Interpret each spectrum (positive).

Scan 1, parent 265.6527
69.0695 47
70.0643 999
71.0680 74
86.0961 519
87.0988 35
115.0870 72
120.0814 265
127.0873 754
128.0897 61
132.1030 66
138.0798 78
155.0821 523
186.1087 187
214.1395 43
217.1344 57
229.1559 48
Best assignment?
Not annotated. Retention 5.4 min.

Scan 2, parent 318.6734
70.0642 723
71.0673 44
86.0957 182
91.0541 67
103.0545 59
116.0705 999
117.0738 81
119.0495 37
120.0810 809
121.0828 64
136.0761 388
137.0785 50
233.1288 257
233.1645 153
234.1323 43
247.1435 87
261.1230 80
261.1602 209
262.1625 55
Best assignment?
Low-mass fragments fit 116.0705 C5H10NO2+, 103.0545 C8H7+, 91.0541 C7H7+. Retention 5.5 min.

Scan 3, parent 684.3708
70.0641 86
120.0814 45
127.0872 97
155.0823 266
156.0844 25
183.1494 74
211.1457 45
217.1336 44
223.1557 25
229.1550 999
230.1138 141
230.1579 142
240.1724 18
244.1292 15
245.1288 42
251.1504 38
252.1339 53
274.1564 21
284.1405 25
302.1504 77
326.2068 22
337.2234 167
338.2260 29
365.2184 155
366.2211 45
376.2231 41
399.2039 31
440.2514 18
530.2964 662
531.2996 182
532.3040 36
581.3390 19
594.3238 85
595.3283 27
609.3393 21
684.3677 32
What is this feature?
Fragment formulas: 230.1138 C9H16N3O4+, 155.0823 C7H11N2O2+, 127.0872 C6H11N2O+. Ion C34H50N7O8+, likely [M+H]+ of C34H49N7O8; structure open. Retention 5.5 min.

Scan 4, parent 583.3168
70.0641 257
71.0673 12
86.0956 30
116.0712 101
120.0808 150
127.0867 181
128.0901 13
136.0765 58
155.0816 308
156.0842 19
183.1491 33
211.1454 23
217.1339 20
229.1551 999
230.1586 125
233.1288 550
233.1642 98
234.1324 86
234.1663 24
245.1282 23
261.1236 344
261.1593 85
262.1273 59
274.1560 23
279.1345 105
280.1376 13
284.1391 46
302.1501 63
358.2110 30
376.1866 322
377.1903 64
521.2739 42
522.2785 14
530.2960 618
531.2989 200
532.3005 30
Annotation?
Low-mass fragments fit 136.0765 C8H10NO+, 127.0867 C6H11N2O+, 116.0712 C5H10NO2+. Retention 5.5 min.

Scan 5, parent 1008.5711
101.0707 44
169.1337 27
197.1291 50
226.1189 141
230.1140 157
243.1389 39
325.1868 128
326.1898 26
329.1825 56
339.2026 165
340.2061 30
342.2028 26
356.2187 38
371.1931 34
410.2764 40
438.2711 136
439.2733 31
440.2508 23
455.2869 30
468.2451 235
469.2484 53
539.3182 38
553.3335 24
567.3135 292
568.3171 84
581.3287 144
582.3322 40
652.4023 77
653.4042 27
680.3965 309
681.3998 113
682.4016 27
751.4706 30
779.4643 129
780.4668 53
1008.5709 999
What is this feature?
Fragments: 230.1140 C9H16N3O4+, 226.1189 C10H16N3O3+. [M+H]+ of C46H77N11O14; a weak lead is CCC(C)C(NC(=O)C(CCC(=O)O)NC(=O)C(CC(C)C)NC(=O)C(CCC(N)=O)NC(=O)C1CCCN1C(=O)C(N)C(C)C)C(=O)NC(C(=O)N1CCCC1C(=O)NC(CC(N)=O)C(=O)O)C(C)C or something close to it. Retention 5.5 min.
Chance of each structure for C46H77N11O14 [M+H]+: 0.26 CCC(C)C(NC(=O)C(CCC(=O)O)NC(=O)C(CC(C)C)NC(=O)C(CCC(N)=O)NC(=O)C1CCCN1C(=O)C(N)C(C)C)C(=O)NC(C(=O)N1CCCC1C(=O)NC(CC(N)=O)C(=O)O)C(C)C | 0.74 none of these

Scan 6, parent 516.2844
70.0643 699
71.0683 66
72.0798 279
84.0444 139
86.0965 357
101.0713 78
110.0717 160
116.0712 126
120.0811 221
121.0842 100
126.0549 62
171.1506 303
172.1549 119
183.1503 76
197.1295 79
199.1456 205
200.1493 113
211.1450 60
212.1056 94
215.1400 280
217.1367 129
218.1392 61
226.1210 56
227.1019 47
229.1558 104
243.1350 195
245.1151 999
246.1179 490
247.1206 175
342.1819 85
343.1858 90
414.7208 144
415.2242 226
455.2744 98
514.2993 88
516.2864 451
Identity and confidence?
Low-mass fragments fit 116.0712 C5H10NO2+, 86.0965 C5H12N+, 84.0444 C4H6NO+. Commonly read as 86.0965 (leucine or isoleucine immonium), though other structures fit. Retention 5.5 min.

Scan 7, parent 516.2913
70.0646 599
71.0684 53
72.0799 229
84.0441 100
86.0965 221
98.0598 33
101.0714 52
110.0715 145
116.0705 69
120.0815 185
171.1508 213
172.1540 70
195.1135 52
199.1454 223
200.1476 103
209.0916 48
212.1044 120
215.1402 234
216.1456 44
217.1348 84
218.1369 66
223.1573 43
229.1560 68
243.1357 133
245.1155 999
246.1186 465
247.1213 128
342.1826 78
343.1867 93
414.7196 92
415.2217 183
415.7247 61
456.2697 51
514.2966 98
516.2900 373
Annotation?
Low-mass fragments fit 110.0715 C5H8N3+, 86.0965 C5H12N+, 70.0646 C4H8N+. Commonly read as 86.0965 (leucine or isoleucine immonium), 70.0646 (proline immonium), though other structures fit. Retention 5.5 min.

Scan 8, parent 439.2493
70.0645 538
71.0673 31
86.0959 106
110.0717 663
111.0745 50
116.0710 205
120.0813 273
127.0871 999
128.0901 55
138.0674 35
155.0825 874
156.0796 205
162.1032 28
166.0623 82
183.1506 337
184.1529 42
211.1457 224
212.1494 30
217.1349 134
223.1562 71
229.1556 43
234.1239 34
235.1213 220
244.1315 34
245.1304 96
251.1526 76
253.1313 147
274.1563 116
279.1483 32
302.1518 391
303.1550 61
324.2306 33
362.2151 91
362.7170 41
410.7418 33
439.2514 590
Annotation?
Low-mass fragments fit 127.0871 C6H11N2O+, 116.0710 C5H10NO2+, 70.0645 C4H8N+. Commonly read as 70.0645 (proline immonium), though other structures fit. Retention 5.5 min.

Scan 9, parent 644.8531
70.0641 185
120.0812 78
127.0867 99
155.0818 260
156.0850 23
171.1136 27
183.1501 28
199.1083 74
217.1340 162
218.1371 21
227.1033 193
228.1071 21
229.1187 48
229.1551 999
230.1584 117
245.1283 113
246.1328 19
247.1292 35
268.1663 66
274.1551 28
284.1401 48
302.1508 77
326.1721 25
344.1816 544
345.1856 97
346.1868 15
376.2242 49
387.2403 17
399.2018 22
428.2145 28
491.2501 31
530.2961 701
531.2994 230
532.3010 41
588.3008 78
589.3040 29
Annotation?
Low-mass fragments fit 155.0818 C7H11N2O2+, 127.0867 C6H11N2O+. Retention 5.5 min.

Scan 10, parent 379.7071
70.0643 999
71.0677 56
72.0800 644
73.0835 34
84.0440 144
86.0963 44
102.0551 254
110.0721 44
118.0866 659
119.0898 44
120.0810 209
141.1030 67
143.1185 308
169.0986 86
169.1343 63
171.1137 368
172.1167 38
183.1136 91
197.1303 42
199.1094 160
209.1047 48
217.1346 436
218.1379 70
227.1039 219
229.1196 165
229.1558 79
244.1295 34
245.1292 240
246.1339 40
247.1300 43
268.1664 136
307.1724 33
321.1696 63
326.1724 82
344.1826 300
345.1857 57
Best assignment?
Low-mass fragments fit 143.1185 C7H15N2O+, 118.0866 C5H12NO2+, 102.0551 C4H8NO2+. Retention 5.6 min.

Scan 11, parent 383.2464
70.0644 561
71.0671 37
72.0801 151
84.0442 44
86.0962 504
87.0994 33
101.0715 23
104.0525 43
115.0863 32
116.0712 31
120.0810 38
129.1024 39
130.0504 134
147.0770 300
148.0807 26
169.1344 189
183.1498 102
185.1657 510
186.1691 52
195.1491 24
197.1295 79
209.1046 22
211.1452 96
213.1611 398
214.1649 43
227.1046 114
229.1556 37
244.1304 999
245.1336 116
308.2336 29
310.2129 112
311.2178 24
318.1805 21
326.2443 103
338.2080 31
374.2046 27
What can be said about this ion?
Low-mass fragments fit 147.0770 C5H11N2O3+, 86.0962 C5H12N+, 70.0644 C4H8N+. Commonly read as 86.0962 (leucine or isoleucine immonium), 70.0644 (proline immonium), though other structures fit. Retention 5.6 min.

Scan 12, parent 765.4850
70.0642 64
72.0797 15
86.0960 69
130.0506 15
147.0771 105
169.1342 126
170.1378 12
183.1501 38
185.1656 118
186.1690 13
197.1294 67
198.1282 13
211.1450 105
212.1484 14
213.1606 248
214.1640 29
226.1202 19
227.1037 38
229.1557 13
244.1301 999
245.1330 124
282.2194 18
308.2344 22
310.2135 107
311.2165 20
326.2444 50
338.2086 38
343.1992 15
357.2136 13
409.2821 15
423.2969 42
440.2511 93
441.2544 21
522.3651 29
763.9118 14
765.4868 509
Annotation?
Fragment formulas: 213.1606 C11H21N2O2+, 185.1656 C10H21N2O+, 169.1342 C9H17N2O+. Ion C37H65N8O9+, likely [M+H]+ of C37H64N8O9; structure open. Retention 5.6 min.

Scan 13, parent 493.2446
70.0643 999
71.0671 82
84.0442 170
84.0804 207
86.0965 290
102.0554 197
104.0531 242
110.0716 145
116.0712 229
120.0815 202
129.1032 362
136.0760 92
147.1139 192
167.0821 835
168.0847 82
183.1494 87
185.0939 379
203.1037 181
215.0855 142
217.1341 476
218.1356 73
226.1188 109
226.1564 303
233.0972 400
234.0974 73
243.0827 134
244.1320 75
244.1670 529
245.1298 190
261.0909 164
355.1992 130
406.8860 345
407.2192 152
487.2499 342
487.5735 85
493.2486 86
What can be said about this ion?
Low-mass fragments fit 129.1032 C6H13N2O+, 116.0712 C5H10NO2+, 86.0965 C5H12N+. Commonly read as 86.0965 (leucine or isoleucine immonium), though other structures fit. Retention 5.6 min.

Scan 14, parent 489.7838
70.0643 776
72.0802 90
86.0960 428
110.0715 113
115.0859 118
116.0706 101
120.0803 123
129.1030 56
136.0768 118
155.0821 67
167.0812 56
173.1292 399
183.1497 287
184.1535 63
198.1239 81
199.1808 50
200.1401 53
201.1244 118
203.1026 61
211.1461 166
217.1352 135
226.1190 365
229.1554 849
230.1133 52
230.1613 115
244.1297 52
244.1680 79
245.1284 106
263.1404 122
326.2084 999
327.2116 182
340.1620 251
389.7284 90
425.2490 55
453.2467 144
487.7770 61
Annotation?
Low-mass fragments fit 116.0706 C5H10NO2+, 86.0960 C5H12N+, 72.0802 C4H10N+. Commonly read as 86.0960 (leucine or isoleucine immonium), though other structures fit. Retention 5.7 min.

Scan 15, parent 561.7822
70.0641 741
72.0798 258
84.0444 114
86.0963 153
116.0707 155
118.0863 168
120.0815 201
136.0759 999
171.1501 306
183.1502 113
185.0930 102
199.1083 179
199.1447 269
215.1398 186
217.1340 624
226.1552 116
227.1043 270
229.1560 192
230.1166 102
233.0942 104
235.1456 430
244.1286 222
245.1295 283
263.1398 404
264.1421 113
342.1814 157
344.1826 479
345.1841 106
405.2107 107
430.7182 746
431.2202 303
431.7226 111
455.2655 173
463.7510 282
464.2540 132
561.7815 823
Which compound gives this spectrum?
Low-mass fragments fit 171.1501 C9H19N2O+, 136.0759 C8H10NO+, 118.0863 C5H12NO2+. Commonly read as 136.0759 (tyrosine immonium), though other structures fit. Retention 5.7 min.

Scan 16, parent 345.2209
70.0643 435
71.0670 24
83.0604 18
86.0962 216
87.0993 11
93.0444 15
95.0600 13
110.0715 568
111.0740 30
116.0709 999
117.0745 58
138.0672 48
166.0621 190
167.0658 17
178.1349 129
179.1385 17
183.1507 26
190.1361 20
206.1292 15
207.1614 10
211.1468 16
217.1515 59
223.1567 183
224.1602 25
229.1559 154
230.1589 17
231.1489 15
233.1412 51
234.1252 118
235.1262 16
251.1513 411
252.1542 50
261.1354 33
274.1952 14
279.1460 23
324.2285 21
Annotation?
Low-mass fragments fit 116.0709 C5H10NO2+, 110.0715 C5H8N3+, 86.0962 C5H12N+. Commonly read as 110.0715 (histidine immonium), 86.0962 (leucine or isoleucine immonium), though other structures fit. Retention 5.7 min.

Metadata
Sample origin: Burkholderia
Mass spectrometer: impact
Sample: medium: LB; strain: Burkholderia dolosa AU1058; time: 48 h; extract: solid-phase extraction
Project: Burkholderia trimethoprim LB
Keywords: Burkholderia, Trimethoprim
Accession: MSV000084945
